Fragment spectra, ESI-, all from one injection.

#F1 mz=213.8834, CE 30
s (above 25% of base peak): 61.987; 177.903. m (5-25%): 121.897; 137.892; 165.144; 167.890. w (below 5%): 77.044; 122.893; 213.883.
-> Reads as inorganic or metal-containing ion. Estimated probability 0.80. RT = 519 s

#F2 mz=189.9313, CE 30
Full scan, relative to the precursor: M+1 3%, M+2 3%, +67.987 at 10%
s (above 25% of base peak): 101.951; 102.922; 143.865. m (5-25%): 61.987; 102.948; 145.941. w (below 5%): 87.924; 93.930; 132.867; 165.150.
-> Reads as inorganic or metal-containing ion. Estimated probability 0.80. RT = 520 s

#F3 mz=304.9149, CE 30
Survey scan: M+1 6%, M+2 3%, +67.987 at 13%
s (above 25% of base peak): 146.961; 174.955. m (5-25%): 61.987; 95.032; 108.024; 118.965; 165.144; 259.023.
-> Reads as inorganic or metal-containing ion. Estimated probability 0.80. RT = 520 s

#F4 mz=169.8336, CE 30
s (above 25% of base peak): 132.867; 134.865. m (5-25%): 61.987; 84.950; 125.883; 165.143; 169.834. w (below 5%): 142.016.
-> Reads as inorganic or metal-containing ion. Estimated probability 0.80. RT = 521 s

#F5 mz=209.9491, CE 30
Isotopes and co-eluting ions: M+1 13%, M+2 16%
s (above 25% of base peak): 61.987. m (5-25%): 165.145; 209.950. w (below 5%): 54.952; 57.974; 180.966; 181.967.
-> Reads as inorganic or metal-containing ion. This scan alone may not settle the call. Estimated probability 0.78. RT = 521 s

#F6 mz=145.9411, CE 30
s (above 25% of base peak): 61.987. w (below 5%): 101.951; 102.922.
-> Reads as inorganic or metal-containing ion. Estimated probability 0.80. The spectrum may be mixed. RT = 521 s

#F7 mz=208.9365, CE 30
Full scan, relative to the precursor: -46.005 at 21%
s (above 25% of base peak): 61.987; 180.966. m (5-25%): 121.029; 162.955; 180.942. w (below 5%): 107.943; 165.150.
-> Reads as inorganic or metal-containing ion. Estimated probability 0.80. RT = 521 s

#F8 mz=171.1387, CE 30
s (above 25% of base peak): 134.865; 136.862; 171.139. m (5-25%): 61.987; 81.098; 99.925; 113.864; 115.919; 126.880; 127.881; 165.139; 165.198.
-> Reads as inorganic or metal-containing ion. Estimated probability 0.80. The spectrum may be mixed. RT = 521 s

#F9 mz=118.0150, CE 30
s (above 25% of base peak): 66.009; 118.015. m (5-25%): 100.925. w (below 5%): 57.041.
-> Best ion formula, uncertain: C3H4NO4-. This scan alone may not settle the call. The spectrum may be mixed. RT = 522 s

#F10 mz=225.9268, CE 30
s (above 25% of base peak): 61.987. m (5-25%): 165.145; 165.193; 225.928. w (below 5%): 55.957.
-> Reads as inorganic or metal-containing ion. This scan alone may not settle the call. Estimated probability 0.78. RT = 522 s

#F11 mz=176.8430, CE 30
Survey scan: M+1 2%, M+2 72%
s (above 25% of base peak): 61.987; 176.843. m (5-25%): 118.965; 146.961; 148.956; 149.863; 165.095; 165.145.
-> Reads as inorganic or metal-containing ion. Estimated probability 0.80. RT = 522 s

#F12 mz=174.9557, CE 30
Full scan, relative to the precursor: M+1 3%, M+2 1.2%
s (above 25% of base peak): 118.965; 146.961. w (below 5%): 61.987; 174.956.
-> Reads as inorganic or metal-containing ion. Estimated probability 0.80. RT = 523 s

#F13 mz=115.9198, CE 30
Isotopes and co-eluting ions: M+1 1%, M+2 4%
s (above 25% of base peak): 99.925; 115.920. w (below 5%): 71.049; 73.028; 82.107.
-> Reads as inorganic or metal-containing ion. This scan alone may not settle the call. Estimated probability 0.77. RT = 523 s

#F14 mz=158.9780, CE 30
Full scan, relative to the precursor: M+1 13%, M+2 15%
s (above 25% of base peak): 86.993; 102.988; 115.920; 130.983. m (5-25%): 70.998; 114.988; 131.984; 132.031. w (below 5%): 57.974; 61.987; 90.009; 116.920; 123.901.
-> Reads as inorganic or metal-containing ion. Estimated probability 0.80. RT = 523 s

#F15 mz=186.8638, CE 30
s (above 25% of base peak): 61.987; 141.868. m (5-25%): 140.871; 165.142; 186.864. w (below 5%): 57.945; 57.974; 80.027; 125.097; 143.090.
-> Reads as inorganic or metal-containing ion. Estimated probability 0.80. RT = 523 s

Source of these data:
Source: Homo sapiens
Acquired on: Thermo Q Exactive Orbitrap
Preparation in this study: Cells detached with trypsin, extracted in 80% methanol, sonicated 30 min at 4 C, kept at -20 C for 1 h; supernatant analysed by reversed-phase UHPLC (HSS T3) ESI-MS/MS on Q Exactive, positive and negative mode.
Method: negative mode, reversed phase
Strain: 5637 bladder cancer cell line
Material: cultured cells
Time: 24 h
Sample: sample source: 5637 cells
Data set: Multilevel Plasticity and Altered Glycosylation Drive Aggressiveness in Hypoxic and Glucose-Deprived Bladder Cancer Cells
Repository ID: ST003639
